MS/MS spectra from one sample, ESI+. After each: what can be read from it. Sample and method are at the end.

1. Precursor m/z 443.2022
84.0798 : 1
115.0852 : 2
116.0706 : 4
128.0705 : 5 = C6H10NO2+
129.1019 : 2
147.0916 : 11 = C9H11N2+
154.0859 : 2
167.0821 : 2
199.1079 : 6 = C9H15N2O3+
217.1177 : 2
226.1183 : 1
227.1033 : 2
229.1196 : 2
257.1130 : 1
268.1291 : 2
281.1496 : 100 = C14H21N2O4+
283.1291 : 1
310.1397 : 3
328.1525 : 1
408.1358 : 1
425.1487 : 1
443.2049 : 32 = C20H31N2O9+ precursor
Tentative composition C20H31N2O9+. Confidence 0.68. Elutes at 2.4 min.

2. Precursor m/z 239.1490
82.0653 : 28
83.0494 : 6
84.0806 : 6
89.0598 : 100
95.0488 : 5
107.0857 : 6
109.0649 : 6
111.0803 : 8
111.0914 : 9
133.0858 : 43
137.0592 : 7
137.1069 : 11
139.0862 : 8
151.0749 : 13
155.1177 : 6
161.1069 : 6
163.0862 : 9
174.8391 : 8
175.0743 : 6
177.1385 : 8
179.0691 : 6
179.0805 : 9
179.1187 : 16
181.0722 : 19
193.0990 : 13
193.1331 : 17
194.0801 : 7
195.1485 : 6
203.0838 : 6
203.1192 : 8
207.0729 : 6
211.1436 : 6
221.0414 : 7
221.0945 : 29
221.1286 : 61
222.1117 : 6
C10H23O6+; most likely C10H22O6 as [M+H]+. No structure assigned. Elutes at 2.6 min.

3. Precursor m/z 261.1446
83.0493 : 2
84.0445 : 26 = C4H6NO+
86.0965 : 91 = C5H12N+
91.0541 : 4 = C7H7+
97.0647 : 2
98.0601 : 2
101.0170 : 5
102.0550 : 2
111.0439 : 5 = C6H7O2+
130.0499 : 13 = C5H8NO3+
132.1019 : 60 = C6H14NO2+
134.0458 : 4
147.0223 : 14
151.0727 : 100
156.0659 : 2
158.0603 : 2
163.1117 : 3
170.1175 : 4
173.0015 : 4
183.0797 : 3
198.0921 : 4
198.1128 : 17 = C10H16NO3+ (CH5NO2 lost)
201.0697 : 3
215.0850 : 8
215.1192 : 13
217.0964 : 9
217.1347 : 5
224.9785 : 4
226.0864 : 10
229.0975 : 6
233.0919 : 9
243.0418 : 2
243.0780 : 21
243.1139 : 21
243.1345 : 2
244.1183 : 14 = C11H18NO5+ (NH3 lost)
C11H21N2O5+; most likely C11H20N2O5 as [M+H]+. No structure assigned. Class: Carboxylic acids and derivatives. Confidence 0.95. Elutes at 2.6 min.
Chance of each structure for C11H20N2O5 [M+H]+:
- 0.30 gamma-Glutamylleucine, CC(C)CC(NC(=O)CCC(N)C(=O)O)C(=O)O
- 0.11 gamma-Glu-Ile, CCC(C)C(NC(=O)CCC(N)C(=O)O)C(=O)O
- 0.59 something else

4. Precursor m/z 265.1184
86.0964 : 3 = C5H12N+
100.0759 : 2 = C5H10NO+
101.0597 : 2 = C5H9O2+
133.0760 : 2 = C8H9N2+
136.0758 : 2
148.1119 : 6 = C10H14N+
152.0700 : 2 = C8H10NO2+
160.0620 : 4
161.0698 : 6
175.1227 : 3 = C11H15N2+ (C2H2O4 lost)
177.1025 : 2 = C10H13N2O+ (C3H4O3 lost)
179.0817 : 2
188.0942 : 3
191.1178 : 2 = C11H15N2O+ (C2H2O3 lost)
201.1026 : 1
202.0854 : 2
203.1178 : 13 = C12H15N2O+ (CH2O3 lost)
204.1021 : 2
205.0981 : 6
206.0813 : 2
215.0812 : 2 = C12H11N2O2+ (CH6O2 lost)
219.0780 : 2
219.1139 : 11
219.1497 : 3
220.0938 : 2
221.1269 : 4
221.1651 : 2
229.0985 : 5
233.0916 : 4 = C12H13N2O3+ (CH4O lost)
237.1225 : 2 = C12H17N2O3+ (CO lost)
247.0712 : 5
247.1079 : 45 = C13H15N2O3+ (H2O lost)
247.1447 : 10
248.0932 : 2
248.1295 : 1
265.1195 : 100 = C13H17N2O4+ precursor
Tentative composition C13H17N2O4+. Confidence 0.75. Elutes at 2.7 min.

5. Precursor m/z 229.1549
84.0445 : 6 = C4H6NO+
86.0965 : 62 = C5H12N+
93.0698 : 1
116.0706 : 100 = C5H10NO2+
118.0862 : 5 = C5H12NO2+
138.0912 : 1
141.1021 : 3
150.1276 : 2
151.1119 : 1
155.1178 : 1
165.0547 : 1
169.0492 : 1
183.1127 : 9 = C9H15N2O2+ (C2H6O lost)
193.1341 : 2
211.0860 : 1
211.1440 : 7 = C11H19N2O2+ (H2O lost)
229.1544 : 42 = C11H21N2O3+ precursor
Tentatively H-Ile-Pro-OH, CCC(C)C(N)C(=O)N1CCCC1C(=O)O or a related isomer (C11H20N2O3, [M+H]+). Class: Carboxylic acids and derivatives. Confidence 0.50. Elutes at 2.5 min.
Chance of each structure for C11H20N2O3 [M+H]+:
- 0.18 H-Ile-Pro-OH, CCC(C)C(N)C(=O)N1CCCC1C(=O)O
- 0.14 Leucylproline, CC(C)CC(N)C(=O)N1CCCC1C(=O)O
- 0.68 something else

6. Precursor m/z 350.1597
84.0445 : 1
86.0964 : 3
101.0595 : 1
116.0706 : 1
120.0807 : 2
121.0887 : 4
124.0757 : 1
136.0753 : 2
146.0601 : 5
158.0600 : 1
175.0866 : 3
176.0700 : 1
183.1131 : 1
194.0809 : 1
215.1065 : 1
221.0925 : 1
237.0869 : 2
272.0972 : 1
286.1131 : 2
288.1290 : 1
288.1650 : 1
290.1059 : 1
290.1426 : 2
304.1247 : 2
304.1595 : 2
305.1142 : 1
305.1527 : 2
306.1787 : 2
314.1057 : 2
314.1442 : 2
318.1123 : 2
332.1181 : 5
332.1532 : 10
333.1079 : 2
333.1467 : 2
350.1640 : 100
Low-mass fragments fit 136.0753 C8H10NO+, 124.0757 C7H10NO+, 120.0807 C8H10N+, 116.0706 C5H10NO2+, 101.0595 C5H9O2+, 86.0964 C5H12N+, 84.0445 C4H6NO+. Elutes at 2.6 min.

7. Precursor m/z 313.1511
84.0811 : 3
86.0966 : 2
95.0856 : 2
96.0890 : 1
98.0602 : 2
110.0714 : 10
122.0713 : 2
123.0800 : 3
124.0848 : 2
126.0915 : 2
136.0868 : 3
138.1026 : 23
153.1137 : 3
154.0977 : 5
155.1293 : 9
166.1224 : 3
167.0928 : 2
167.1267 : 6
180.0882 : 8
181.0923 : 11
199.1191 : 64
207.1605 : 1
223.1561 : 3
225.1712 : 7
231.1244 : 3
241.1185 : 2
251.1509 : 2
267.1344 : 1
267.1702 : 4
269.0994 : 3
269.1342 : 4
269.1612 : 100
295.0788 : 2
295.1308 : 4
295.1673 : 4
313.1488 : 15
Formula candidates: C13H21N4O5+ (score 0.29, explains 70%). Mass differences fit CO2 to 269.1612. Low-mass fragments fit 155.1293 C7H15N4+, 138.1026 C7H12N3+, 110.0714 C5H8N3+. Elutes at 2.1 min.

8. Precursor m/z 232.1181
86.0600 : 2
86.0965 : 4 = C5H12N+
87.0441 : 1
87.0998 : 3
98.0598 : 2
126.0913 : 21 = C7H12NO+
154.0862 : 100 = C8H12NO2+ (C2H6O3 lost)
172.0968 : 47 = C8H14NO3+ (C2H4O2 lost)
173.1196 : 1
186.1277 : 2
188.0828 : 1
190.1075 : 5 = C8H16NO4+ (C2H2O lost)
197.0806 : 1
204.0651 : 1
214.0469 : 1
214.0871 : 1
214.1221 : 2
C10H18NO5+; most likely C10H17NO5 as [M+H]+. No structure assigned. Class: Carboxylic acids and derivatives. Confidence 0.90. Elutes at 2.6 min.

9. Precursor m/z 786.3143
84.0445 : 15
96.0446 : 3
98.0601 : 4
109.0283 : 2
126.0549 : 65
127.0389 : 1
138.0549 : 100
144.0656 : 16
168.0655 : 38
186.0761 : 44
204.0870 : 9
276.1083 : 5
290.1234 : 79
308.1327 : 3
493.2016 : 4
Low-mass fragments fit 168.0655 C8H10NO3+, 144.0656 C6H10NO3+, 138.0549 C7H8NO2+, 126.0549 C6H8NO2+, 84.0445 C4H6NO+. Elutes at 2.8 min.

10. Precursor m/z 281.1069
81.0449 : 5 = C4H5N2+
82.0527 : 1
84.0808 : 1
120.0809 : 1
122.0712 : 23 = C6H8N3+
123.0790 : 70 = C6H9N3+•
136.0617 : 2
136.0757 : 4 = C8H10NO+
149.0709 : 1
150.0551 : 2
160.0427 : 1
162.0410 : 2
165.0772 : 9 = C7H9N4O+
181.0608 : 1
182.0818 : 1
191.1178 : 1
193.0977 : 1
207.1127 : 1
217.0991 : 1
219.0328 : 1
219.1128 : 2
219.1494 : 1
221.0923 : 1
221.1293 : 1
231.0764 : 1
235.1083 : 2
235.1444 : 2
237.1240 : 1
237.1593 : 2
245.0921 : 1
245.1299 : 1
249.0875 : 1
263.1030 : 7
263.1395 : 6
264.1364 : 1
281.1077 : 100 = C12H17N4O2S+ precursor
C12H17N4O2S+; most likely C12H16N4O2S as [M+H]+. No structure assigned. Confidence 0.70. Elutes at 2.2 min.
Chance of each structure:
- 0.37 Cc1ncc(Cn2c(C)c(CCO)sc2=O)c(N)n1 as [M+H]+
- 0.09 Cc1ncc(C[n+]2csc(C(O)CO)c2C)c(N)n1 as [M]+
- 0.54 something else

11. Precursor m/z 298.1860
84.0809 : 9
86.0964 : 10
87.0442 : 19 = C4H7O2+
89.0598 : 36 = C4H9O2+
98.0711 : 7
99.0441 : 10 = C5H7O2+
103.0390 : 57 = C4H7O3+
121.0859 : 22
131.0701 : 22 = C6H11O3+
133.0859 : 34 = C6H13O3+
139.0500 : 23
147.0655 : 14 = C6H11O4+
164.0932 : 45
165.0958 : 14
166.0991 : 9
171.0767 : 6
181.0720 : 6
193.0721 : 24
194.0673 : 11
207.1231 : 44 = C9H19O5+ (C3H9NO2 lost)
209.0667 : 35
221.0665 : 52
224.0764 : 10
234.1497 : 6
235.1178 : 27 = C10H19O6+ (C2H9NO lost)
238.0928 : 20
252.1340 : 8
253.1285 : 100 = C10H21O7+ (C2H7N lost)
254.0928 : 7
254.1277 : 9
270.1196 : 8
280.0734 : 15
280.1001 : 6
280.1276 : 20
280.1586 : 19
281.1113 : 7
C12H28NO7+; most likely C12H24O7 as [M+NH4]+. No structure assigned. A better scan would help confirm this. Confidence 0.74. Elutes at 2.4 min.
Chance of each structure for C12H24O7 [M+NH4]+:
- 0.21 CCOC(=O)COCCOCCOCCOCCO
- 0.79 something else

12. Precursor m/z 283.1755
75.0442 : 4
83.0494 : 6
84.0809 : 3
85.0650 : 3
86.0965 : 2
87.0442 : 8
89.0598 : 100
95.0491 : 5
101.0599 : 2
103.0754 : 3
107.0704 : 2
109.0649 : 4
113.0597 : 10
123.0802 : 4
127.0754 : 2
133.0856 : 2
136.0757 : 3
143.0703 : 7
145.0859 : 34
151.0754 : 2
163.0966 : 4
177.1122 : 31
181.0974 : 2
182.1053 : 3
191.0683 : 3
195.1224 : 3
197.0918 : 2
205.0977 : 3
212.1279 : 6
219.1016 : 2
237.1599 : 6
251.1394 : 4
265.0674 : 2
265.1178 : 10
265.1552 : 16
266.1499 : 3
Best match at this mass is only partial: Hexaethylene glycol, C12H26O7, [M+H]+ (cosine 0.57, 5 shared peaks). Formula candidates: C12H27O7+ (score 0.81, explains 72%). If right, neutral C12H26O7, [M+H]+. If C12H27O7+: fragment formulas: 177.1122 C8H17O4+, 145.0859 C7H13O3+, 143.0703 C7H11O3+, 123.0802 C8H11O+, 113.0597 C6H9O2+, 95.0491 C6H7O+, 89.0598 C4H9O2+, 87.0442 C4H7O2+, 83.0494 C5H7O+, 75.0442 C3H7O2+. Elutes at 2.8 min.

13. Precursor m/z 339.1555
83.0490 : 1 = C5H7O+
84.0811 : 1 = C5H10N+
99.0438 : 1 = C5H7O2+
100.0756 : 1 = C5H10NO+
108.0804 : 1 = C7H10N+
110.0601 : 2 = C6H8NO+
111.0440 : 15 = C6H7O2+
138.0546 : 1 = C7H8NO2+
152.0705 : 1 = C8H10NO2+
181.0974 : 1 = C9H13N2O2+
184.0600 : 2 = C8H10NO4+
207.1139 : 2
235.1082 : 2 = C12H15N2O3+
235.1445 : 2 = C13H19N2O2+
241.0722 : 3
249.1242 : 1 = C13H17N2O3+ (C3H6O3 lost)
251.0254 : 1
251.1389 : 2 = C13H19N2O3+ (C3H4O3 lost)
259.1452 : 2
261.1223 : 2 = C14H17N2O3+ (C2H6O3 lost)
275.0985 : 2
275.1378 : 2
276.0880 : 2
277.1192 : 2
277.1554 : 3 = C15H21N2O3+ (CH2O3 lost)
279.1352 : 1
293.1150 : 2
293.1509 : 3
295.1656 : 18 = C15H23N2O4+ (CO2 lost)
303.0965 : 3
303.1332 : 2 = C16H19N2O4+ (2 H2O lost)
307.1277 : 1
321.1077 : 8
321.1456 : 10
322.1362 : 1
339.1560 : 100 = C16H23N2O6+ precursor
Tentative composition C16H23N2O6+. A better scan would help confirm this. Confidence 0.89. Elutes at 2.2 min.

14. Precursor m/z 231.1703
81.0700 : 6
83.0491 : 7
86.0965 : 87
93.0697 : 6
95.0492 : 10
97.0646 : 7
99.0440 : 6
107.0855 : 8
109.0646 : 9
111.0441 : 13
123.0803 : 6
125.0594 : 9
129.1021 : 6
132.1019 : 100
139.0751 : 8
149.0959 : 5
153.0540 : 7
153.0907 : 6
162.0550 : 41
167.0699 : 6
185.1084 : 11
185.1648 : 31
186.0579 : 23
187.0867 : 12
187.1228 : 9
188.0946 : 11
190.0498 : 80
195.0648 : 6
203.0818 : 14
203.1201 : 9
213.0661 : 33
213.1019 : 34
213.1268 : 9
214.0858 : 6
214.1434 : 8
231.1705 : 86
C11H23N2O3+; most likely C11H22N2O3 as [M+H]+. No structure assigned. Elutes at 2.9 min.

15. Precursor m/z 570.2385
83.0493 : 6 = C5H7O+
84.0445 : 34 = C4H6NO+
85.0285 : 5 = C4H5O2+
85.0649 : 3
86.0601 : 3
86.0964 : 2
87.0439 : 2
88.0394 : 3
95.0492 : 7 = C6H7O+
97.0283 : 2
98.0599 : 2
100.0756 : 1
101.0596 : 1
102.0549 : 3
104.0705 : 3
110.0598 : 2
111.0440 : 3
113.0597 : 7 = C6H9O2+
115.0389 : 1
116.0704 : 1
128.0706 : 13 = C6H10NO2+
129.0543 : 2
131.0701 : 3
138.0549 : 1
146.0811 : 100 = C6H12NO3+
155.0704 : 1
184.0960 : 2
185.0805 : 2
190.1074 : 1
231.0853 : 4 = C10H15O6+
240.1223 : 1
249.0961 : 2
258.1337 : 7 = C12H20NO5+
276.1440 : 7 = C12H22NO6+
295.1020 : 2
440.1760 : 13 = C17H30NO12+
Tentative composition C23H40NO15+. Confidence 0.82. Elutes at 2.5 min.

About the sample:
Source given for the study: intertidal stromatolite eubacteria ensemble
MS platform: Q Exactive
Material: pool water (dissolved organic matter)
Method: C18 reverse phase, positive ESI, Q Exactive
Setting: stromatolite barrage pool
Site: S10
Project: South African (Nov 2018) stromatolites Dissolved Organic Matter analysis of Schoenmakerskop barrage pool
